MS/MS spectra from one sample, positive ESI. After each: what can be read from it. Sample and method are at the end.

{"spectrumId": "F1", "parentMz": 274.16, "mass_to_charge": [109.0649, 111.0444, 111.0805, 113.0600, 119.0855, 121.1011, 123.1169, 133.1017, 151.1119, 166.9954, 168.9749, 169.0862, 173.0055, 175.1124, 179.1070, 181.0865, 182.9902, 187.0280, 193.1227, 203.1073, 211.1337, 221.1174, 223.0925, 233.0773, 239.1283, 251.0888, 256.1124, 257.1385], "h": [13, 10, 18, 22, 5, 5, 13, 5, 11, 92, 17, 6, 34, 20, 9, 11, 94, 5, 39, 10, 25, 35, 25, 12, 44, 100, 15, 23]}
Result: By mass alone: 151.1119 C10H15O+, 123.1169 C9H15+, 113.0600 C6H9O2+, 111.0805 C7H11O+, 109.0649 C7H9O+. Eluted at 314 s.

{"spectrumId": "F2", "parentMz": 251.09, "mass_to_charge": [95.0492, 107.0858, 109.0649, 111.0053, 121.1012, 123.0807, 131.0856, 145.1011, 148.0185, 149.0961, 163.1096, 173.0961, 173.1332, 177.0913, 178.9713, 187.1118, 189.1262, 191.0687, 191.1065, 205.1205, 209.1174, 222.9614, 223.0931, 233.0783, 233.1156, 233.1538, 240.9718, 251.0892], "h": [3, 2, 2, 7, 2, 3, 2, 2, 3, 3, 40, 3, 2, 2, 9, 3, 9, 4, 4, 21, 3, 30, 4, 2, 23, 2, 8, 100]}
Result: By mass alone: 149.0961 C10H13O+, 123.0807 C8H11O+, 121.1012 C9H13+, 107.0858 C8H11+, 95.0492 C6H7O+. Eluted at 314 s.

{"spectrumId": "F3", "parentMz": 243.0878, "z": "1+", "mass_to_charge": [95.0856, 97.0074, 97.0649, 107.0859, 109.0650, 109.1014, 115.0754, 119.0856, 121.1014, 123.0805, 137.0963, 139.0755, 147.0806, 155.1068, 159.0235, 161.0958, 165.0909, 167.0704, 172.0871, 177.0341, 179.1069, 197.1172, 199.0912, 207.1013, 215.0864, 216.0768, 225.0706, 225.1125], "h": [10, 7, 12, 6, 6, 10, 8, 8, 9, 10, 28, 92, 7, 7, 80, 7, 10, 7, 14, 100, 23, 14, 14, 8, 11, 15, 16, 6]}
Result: By mass alone: 172.0871 C10H10N3+, 137.0963 C9H13O+, 109.1014 C8H13+, 97.0649 C6H9O+, 95.0856 C7H11+. Eluted at 316 s.

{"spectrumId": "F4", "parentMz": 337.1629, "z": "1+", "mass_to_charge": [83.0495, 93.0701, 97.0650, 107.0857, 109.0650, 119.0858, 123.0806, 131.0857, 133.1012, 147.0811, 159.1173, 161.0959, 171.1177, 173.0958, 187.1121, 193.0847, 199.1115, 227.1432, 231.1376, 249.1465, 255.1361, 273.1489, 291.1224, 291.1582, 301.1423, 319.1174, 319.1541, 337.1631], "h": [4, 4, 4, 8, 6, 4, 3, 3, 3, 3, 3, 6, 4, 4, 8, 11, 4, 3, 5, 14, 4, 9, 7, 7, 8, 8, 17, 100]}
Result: By mass alone: 171.1177 C13H15+, 109.0650 C7H9O+, 107.0857 C8H11+, 97.0650 C6H9O+, 83.0495 C5H7O+. Eluted at 317 s.

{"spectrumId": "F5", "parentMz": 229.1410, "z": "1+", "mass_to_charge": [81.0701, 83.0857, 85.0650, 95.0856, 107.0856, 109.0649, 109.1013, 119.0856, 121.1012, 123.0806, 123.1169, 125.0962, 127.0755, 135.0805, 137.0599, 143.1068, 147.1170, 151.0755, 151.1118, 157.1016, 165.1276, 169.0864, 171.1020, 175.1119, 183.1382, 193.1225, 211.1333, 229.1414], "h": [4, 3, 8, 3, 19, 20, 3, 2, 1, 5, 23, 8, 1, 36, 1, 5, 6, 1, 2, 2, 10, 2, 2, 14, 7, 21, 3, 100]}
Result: Unknown. Eluted at 317 s.

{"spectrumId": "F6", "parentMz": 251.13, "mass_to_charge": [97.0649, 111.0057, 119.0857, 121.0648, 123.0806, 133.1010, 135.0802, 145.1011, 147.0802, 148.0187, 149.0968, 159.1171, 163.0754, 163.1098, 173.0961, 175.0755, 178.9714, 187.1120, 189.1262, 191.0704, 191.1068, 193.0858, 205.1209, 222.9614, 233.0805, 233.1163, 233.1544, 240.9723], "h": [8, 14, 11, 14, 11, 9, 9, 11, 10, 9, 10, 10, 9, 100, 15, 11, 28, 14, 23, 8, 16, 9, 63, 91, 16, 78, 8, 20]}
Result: By mass alone: 159.1171 C12H15+, 149.0968 C10H13O+, 145.1011 C11H13+, 133.1010 C10H13+, 119.0857 C9H11+. Eluted at 319 s.

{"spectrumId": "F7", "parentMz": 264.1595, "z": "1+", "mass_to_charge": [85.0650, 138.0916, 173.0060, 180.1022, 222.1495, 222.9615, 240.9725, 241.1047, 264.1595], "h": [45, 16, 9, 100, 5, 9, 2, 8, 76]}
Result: By mass alone: 138.0916 C8H12NO+, 85.0650 C5H9O+. Eluted at 321 s.

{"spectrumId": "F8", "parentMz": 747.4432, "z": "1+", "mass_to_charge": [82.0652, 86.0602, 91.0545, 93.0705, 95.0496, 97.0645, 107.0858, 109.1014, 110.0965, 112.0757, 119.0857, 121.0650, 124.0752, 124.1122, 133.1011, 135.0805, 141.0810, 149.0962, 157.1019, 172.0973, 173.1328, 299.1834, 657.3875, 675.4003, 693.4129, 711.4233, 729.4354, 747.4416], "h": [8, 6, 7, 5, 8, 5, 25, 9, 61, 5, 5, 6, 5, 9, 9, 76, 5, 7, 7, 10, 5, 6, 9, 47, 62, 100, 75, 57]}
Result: By mass alone: 172.0973 C8H14NO3+, 135.0805 C9H11O+, 110.0965 C7H12N+, 109.1014 C8H13+, 107.0858 C8H11+. Eluted at 323 s.

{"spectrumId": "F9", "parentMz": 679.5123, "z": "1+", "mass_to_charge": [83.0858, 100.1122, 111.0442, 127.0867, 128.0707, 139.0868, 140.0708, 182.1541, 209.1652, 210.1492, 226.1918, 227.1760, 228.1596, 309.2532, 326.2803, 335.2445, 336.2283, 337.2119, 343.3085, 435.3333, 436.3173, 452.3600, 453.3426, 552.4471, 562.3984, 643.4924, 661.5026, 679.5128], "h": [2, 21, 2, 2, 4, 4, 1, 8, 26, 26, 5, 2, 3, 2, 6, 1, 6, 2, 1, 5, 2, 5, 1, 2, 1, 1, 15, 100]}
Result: By mass alone: 139.0868 C7H11N2O+, 128.0707 C6H10NO2+, 111.0442 C6H7O2+, 100.1122 C6H14N+, 83.0858 C6H11+. Eluted at 324 s.

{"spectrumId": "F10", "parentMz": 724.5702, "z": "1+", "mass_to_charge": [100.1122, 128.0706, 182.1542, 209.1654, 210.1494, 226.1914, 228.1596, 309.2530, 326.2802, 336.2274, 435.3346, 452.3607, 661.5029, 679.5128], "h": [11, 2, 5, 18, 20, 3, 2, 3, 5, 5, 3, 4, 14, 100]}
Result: By mass alone: 100.1122 C6H14N+. Eluted at 324 s.

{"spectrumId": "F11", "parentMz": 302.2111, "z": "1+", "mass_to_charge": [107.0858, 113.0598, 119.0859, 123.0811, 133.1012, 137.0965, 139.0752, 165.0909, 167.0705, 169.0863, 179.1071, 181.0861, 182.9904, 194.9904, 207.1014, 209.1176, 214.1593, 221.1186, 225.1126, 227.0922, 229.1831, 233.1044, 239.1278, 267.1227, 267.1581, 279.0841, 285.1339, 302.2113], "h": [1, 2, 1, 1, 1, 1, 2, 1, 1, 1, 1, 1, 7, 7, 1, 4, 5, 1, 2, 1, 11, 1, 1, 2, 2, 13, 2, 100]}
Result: By mass alone: 137.0965 C9H13O+, 133.1012 C10H13+, 123.0811 C8H11O+, 119.0859 C9H11+, 113.0598 C6H9O2+. Eluted at 327 s.

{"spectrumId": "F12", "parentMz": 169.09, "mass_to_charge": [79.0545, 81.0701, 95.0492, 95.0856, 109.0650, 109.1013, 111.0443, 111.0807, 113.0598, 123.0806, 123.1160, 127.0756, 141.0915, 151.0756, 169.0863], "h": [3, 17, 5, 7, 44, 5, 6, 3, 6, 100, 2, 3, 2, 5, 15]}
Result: No annotation. Eluted at 327 s.

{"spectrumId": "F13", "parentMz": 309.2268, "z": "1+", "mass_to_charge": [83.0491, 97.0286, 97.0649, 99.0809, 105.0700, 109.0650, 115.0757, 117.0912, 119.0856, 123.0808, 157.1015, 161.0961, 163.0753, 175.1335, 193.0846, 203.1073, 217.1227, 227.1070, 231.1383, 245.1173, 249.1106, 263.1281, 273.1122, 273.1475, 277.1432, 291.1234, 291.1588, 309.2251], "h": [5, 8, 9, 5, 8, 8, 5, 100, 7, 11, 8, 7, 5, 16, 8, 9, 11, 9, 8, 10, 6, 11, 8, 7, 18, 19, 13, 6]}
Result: By mass alone: 123.0808 C8H11O+, 117.0912 C6H13O2+, 109.0650 C7H9O+, 97.0649 C6H9O+, 97.0286 C5H5O2+. Eluted at 327 s.

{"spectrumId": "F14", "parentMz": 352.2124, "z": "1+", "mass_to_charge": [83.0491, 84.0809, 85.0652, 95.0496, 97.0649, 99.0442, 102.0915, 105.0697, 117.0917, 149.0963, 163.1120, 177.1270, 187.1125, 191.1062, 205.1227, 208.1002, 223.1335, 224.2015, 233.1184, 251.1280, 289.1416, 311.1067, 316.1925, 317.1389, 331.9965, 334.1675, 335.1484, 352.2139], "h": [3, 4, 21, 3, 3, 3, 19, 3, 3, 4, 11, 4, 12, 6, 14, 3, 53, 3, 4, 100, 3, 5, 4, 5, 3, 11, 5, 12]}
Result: By mass alone: 163.1120 C11H15O+, 102.0915 C5H12NO+, 85.0652 C5H9O+. Eluted at 328 s.

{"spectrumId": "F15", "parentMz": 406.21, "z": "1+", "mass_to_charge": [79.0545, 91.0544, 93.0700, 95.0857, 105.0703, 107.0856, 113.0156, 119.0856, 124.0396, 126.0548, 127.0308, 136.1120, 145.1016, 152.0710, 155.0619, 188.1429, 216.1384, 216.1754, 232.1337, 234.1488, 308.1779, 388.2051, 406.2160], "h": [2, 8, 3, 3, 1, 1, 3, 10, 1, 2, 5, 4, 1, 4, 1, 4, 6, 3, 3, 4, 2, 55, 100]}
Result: By mass alone: 152.0710 C8H10NO2+, 136.1120 C9H14N+, 119.0856 C9H11+, 93.0700 C7H9+, 91.0544 C7H7+. Often a marker: 91.0544 (benzyl or tropylium); isomers are possible. Eluted at 329 s.

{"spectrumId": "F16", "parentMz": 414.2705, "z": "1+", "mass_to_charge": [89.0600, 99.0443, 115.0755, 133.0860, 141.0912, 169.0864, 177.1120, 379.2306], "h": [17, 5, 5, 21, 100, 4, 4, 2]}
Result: By mass alone: 141.0912 C8H13O2+, 133.0860 C6H13O3+, 99.0443 C5H7O2+, 89.0600 C4H9O2+. Often a marker: 133.0860 (polyethylene glycol unit), 89.0600 (polyethylene glycol unit); isomers are possible. Eluted at 331 s.

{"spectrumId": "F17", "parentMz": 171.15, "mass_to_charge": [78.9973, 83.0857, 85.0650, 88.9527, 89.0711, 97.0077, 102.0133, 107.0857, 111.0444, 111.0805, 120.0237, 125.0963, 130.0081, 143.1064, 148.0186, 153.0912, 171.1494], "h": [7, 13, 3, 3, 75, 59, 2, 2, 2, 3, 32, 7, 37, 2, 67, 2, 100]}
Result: By mass alone: 125.0963 C8H13O+, 89.0711 C3H9N2O+, 83.0857 C6H11+. Eluted at 331 s.

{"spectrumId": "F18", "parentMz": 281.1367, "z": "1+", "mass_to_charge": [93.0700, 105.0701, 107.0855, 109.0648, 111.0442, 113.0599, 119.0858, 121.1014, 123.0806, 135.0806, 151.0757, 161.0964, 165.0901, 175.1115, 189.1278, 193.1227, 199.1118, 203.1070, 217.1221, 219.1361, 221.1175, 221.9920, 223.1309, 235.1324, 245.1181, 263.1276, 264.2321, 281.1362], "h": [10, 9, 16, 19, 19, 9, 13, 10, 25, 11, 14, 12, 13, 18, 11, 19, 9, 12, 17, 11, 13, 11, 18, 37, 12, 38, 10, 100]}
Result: By mass alone: 123.0806 C8H11O+, 119.0858 C9H11+, 111.0442 C6H7O2+, 109.0648 C7H9O+, 107.0855 C8H11+. Eluted at 332 s.

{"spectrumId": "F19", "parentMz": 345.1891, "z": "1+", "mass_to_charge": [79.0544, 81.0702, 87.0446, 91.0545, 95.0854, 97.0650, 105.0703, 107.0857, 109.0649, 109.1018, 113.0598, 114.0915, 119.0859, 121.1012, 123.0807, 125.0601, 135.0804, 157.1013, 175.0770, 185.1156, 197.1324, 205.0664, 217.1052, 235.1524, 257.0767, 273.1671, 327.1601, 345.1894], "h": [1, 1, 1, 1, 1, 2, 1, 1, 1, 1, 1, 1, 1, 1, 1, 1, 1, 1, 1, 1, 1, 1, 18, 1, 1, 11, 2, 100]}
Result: By mass alone: 123.0807 C8H11O+, 114.0915 C6H12NO+, 97.0650 C6H9O+, 91.0545 C7H7+, 79.0544 C6H7+. Eluted at 332 s.

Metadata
Acquired on: Q-Exactive
Preparation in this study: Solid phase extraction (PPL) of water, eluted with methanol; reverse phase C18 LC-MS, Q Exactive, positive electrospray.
Extract: filtered (DOM)
Material: culture dissolved organic matter
Run type: medium control
Dataset: Pseudonitzschia Metabolomes
